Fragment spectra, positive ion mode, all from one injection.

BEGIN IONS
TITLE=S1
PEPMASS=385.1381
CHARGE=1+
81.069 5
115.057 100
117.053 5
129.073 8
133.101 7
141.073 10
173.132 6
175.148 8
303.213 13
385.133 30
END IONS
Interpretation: Fragments with one fitting formula: 173.132 C13H17+, 133.101 C10H13+, 81.069 C6H9+. Retention time: 7.2 min.

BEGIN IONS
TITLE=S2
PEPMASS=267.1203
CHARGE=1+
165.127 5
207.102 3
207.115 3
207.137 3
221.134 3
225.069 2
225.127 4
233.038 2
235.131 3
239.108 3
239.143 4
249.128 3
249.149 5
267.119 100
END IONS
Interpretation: Fragments with one fitting formula: 165.127 C11H17O+. Retention time: 7.2 min.

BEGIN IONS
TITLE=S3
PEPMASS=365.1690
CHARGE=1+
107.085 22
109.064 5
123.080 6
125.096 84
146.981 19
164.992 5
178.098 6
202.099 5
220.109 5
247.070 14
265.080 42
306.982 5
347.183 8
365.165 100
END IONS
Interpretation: Fragments with one fitting formula: 125.096 C8H13O+, 123.080 C8H11O+, 109.064 C7H9O+, 107.085 C8H11+. Retention time: 7.3 min.

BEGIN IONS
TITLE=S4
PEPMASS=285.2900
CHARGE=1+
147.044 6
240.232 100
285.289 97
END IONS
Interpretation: [M+H]+ of C17H36N2O; a weak lead is N-[3-(Dimethylamino)propyl]dodecanamide, CCCCCCCCCCCC(=O)NCCCN(C)C or something close to it. Likely class: Fatty Acyls. Retention time: 7.4 min.
Ranked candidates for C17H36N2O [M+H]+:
- N-[3-(Dimethylamino)propyl]dodecanamide, CCCCCCCCCCCC(=O)NCCCN(C)C: 66%
- other: 34%
Peak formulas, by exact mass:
- 285.289 C17H37N2O+ precursor
- 240.232 C15H30NO+ (C2H7N lost)

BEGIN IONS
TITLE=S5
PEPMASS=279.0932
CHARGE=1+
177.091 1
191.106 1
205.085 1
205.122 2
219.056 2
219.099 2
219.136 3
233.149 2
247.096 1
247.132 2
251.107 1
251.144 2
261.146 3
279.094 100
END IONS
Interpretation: Unassigned. Retention time: 7.4 min.

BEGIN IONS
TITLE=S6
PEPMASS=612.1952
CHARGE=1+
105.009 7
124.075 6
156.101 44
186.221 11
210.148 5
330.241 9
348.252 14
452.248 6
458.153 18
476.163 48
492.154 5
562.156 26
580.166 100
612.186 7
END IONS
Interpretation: Neutral losses: CH4O to 580.166. Fragments with one fitting formula: 156.101 C8H14NO2+. Retention time: 7.4 min.

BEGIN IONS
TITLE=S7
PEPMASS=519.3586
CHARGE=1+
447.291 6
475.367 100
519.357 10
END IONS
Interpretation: Best ion formula, uncertain: C33H47N2O3+. Retention time: 7.4 min.
Peak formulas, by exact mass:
- 519.357 C33H47N2O3+ precursor
- 475.367 C32H47N2O+ (CO2 lost)

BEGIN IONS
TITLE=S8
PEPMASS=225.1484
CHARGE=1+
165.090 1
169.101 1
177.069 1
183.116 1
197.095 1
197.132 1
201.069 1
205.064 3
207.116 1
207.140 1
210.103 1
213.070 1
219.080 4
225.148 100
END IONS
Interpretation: Composition C13H21O3+; not identified further. A better scan would help confirm this. Retention time: 7.4 min.

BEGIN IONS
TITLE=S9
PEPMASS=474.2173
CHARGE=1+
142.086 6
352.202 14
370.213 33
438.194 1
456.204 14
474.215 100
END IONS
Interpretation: Neutral losses: H2O to 456.204. Fragments with one fitting formula: 142.086 C7H12NO2+. Retention time: 7.5 min.

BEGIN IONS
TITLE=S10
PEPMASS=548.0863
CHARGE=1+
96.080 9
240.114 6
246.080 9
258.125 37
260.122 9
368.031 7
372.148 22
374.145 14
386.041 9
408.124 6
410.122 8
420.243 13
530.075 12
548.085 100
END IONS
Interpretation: Neutral losses: H2O to 530.075. Fragments with one fitting formula: 96.080 C6H10N+. Retention time: 7.5 min.

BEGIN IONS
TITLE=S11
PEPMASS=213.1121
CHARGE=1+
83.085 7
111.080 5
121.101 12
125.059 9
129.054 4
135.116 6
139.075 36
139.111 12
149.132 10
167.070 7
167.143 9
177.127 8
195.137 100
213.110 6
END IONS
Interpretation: Best ion formula, uncertain: C11H17O4+. Retention time: 7.5 min.

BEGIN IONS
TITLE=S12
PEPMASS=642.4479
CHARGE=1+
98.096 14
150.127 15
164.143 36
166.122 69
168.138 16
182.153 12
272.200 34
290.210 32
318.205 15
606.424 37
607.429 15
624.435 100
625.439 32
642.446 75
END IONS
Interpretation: C37H60N3O6+; most likely C37H59N3O6 as [M+H]+. No structure assigned. Retention time: 7.6 min.
Peak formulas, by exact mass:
- 642.446 C37H60N3O6+ precursor
- 624.435 C37H58N3O5+ (H2O lost)
- 606.424 C37H56N3O4+ (2 H2O lost)
- 318.205 C19H28NO3+
- 290.210 C18H28NO2+
- 272.200 C18H26NO+
- 182.153 C11H20NO+
- 168.138 C10H18NO+
- 166.122 C10H16NO+
- 164.143 C11H18N+
- 150.127 C10H16N+
- 98.096 C6H12N+

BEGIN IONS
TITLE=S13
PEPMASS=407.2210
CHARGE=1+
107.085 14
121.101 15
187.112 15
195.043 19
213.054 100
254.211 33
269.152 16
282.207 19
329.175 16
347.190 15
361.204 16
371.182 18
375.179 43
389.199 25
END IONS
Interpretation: Fragments with one fitting formula: 121.101 C9H13+, 107.085 C8H11+. Retention time: 7.6 min.

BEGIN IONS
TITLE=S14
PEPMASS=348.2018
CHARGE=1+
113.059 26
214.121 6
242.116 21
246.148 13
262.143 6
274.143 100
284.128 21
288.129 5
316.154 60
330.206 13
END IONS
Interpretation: Best ion formula, uncertain: C16H30NO7+. Retention time: 7.6 min.

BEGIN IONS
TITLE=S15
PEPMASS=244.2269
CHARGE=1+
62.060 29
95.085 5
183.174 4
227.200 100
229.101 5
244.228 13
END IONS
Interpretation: C14H30NO2+; most likely C14H29NO2 as [M+H]+. No structure assigned. Retention time: 7.7 min.
Ranked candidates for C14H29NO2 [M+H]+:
- N-lauroylethanolamine, CCCCCCCCCCCC(=O)NCCO: 30%
- 2-aminoethyl dodecanoate, CCCCCCCCCCCC(=O)OCCN: 4%
- other: 66%
Peak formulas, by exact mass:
- 244.228 C14H30NO2+ precursor
- 227.200 C14H27O2+ (NH3 lost)
- 183.174 C12H23O+ (C2H7NO lost)
- 95.085 C7H11+
- 62.060 C2H8NO+

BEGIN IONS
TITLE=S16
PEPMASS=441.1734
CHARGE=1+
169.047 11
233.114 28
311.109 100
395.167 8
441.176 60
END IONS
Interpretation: No annotation. Retention time: 7.8 min.

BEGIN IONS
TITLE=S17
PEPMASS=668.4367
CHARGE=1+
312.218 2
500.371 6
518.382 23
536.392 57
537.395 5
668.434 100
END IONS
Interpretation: Best ion formula, uncertain: C36H62NO10+. A better scan would help confirm this. Retention time: 7.8 min.
Peak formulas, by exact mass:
- 668.434 C36H62NO10+ precursor
- 536.392 C31H54NO6+
- 518.382 C31H52NO5+
- 500.371 C31H50NO4+

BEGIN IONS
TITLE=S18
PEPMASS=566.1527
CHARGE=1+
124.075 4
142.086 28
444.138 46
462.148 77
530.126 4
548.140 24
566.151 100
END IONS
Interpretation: Neutral losses: H2O to 548.140. Fragments with one fitting formula: 142.086 C7H12NO2+, 124.075 C7H10NO+. Retention time: 7.8 min.

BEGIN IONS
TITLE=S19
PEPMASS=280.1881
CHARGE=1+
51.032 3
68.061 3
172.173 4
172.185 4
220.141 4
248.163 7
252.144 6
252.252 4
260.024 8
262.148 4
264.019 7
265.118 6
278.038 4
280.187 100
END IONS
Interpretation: Best ion formula, uncertain: C14H27NNaO3+. This ion alone may not settle the call. Retention time: 8.0 min.

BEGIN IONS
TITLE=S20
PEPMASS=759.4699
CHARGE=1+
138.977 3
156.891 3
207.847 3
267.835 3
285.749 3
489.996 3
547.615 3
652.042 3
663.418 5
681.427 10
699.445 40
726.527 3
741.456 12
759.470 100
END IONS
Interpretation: Best ion formula, uncertain: C42H65N2O10+. What was isolated is the M+2 isotope of that ion. Retention time: 8.0 min.

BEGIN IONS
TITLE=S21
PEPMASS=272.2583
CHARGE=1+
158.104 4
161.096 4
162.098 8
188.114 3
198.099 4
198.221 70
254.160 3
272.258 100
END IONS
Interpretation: C16H34NO2+; most likely C16H33NO2 as [M+H]+. No structure assigned. Retention time: 8.0 min.
Peak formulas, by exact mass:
- 272.258 C16H34NO2+ precursor
- 198.221 C13H28N+ (C3H6O2 lost)

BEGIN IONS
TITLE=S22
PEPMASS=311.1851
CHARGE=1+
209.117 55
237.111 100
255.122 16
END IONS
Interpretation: C17H27O5+; most likely C17H26O5 as [M+H]+. No structure assigned. Retention time: 8.0 min.
Peak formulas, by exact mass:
- 255.122 C13H19O5+ (C4H8 lost)
- 237.111 C13H17O4+ (C4H10O lost)
- 209.117 C12H17O3+

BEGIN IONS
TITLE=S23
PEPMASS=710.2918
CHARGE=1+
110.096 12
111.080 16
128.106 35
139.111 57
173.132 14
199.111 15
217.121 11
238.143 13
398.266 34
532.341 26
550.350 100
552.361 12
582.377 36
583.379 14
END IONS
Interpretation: Fragments with one fitting formula: 173.132 C13H17+, 139.111 C9H15O+, 128.106 C7H14NO+, 111.080 C7H11O+, 110.096 C7H12N+. Retention time: 8.1 min.

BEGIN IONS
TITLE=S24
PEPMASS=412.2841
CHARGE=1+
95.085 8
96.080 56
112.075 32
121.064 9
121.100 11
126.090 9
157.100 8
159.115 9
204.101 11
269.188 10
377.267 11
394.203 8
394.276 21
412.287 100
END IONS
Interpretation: Fragments with one fitting formula: 157.100 C12H13+, 126.090 C7H12NO+, 112.075 C6H10NO+, 96.080 C6H10N+, 95.085 C7H11+. Retention time: 8.2 min.

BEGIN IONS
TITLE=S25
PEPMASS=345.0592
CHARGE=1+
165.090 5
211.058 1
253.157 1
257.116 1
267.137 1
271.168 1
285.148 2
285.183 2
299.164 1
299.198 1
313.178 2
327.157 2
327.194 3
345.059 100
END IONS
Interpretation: Not annotated. Retention time: 8.2 min.

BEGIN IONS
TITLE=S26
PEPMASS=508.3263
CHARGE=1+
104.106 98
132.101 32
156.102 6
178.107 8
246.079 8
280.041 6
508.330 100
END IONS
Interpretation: Fragments with one fitting formula: 132.101 C6H14NO2+, 104.106 C5H14NO+. Retention time: 8.2 min.

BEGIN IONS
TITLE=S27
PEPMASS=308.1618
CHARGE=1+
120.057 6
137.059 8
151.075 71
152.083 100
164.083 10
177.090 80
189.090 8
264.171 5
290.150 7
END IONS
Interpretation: Fragments with one fitting formula: 151.075 C9H11O2+. Tentative formulas, best first: C18H23NNaO2+ (score 0.10, explains 100%). Retention time: 8.2 min.

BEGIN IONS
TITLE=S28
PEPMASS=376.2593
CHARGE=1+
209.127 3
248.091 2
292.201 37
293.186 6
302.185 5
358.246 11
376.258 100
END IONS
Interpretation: [M+H]+ of C21H33N3O3; best candidate, uncertain: CC(C)(C)C(=O)Nc1cc(NC(=O)C(C)(C)C)cc(NC(=O)C(C)(C)C)c1. Likely class: Benzene and substituted derivatives. Retention time: 8.2 min.
Ranked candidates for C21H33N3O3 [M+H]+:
- CC(C)(C)C(=O)Nc1cc(NC(=O)C(C)(C)C)cc(NC(=O)C(C)(C)C)c1: 64%
- CC(C)CC(=O)Nc1cc(NC(=O)C(C)(C)C)cc(NC(=O)C(C)(C)C)c1: 4%
- other: 32%
Peak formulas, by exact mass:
- 376.258 C21H34N3O3+ precursor
- 302.185 C17H24N3O2+ (C4H10O lost)
- 293.186 C16H25N2O3+ (C5H9N lost)
- 292.201 C16H26N3O2+ (C5H8O lost)
- 209.127 C11H17N2O2+

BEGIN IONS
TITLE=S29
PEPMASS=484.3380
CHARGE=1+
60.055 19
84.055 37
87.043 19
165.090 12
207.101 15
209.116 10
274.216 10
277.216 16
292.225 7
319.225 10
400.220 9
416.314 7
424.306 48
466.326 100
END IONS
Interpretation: Neutral losses: H2O to 466.326. Fragments with one fitting formula: 87.043 C4H7O2+, 84.055 C3H6N3+. Retention time: 8.2 min.

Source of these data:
Source given for the study: environmental samples
Instrument: LTQ Orbitrap Elite
Method: LC-MS/MS positive mode, LTQ Orbitrap Elite
Latitude and longitude as deposited: 32.87 N, 117.26 W
Setting: surf zone
Extract: PPL solid-phase extraction
Material: seawater or river water
Data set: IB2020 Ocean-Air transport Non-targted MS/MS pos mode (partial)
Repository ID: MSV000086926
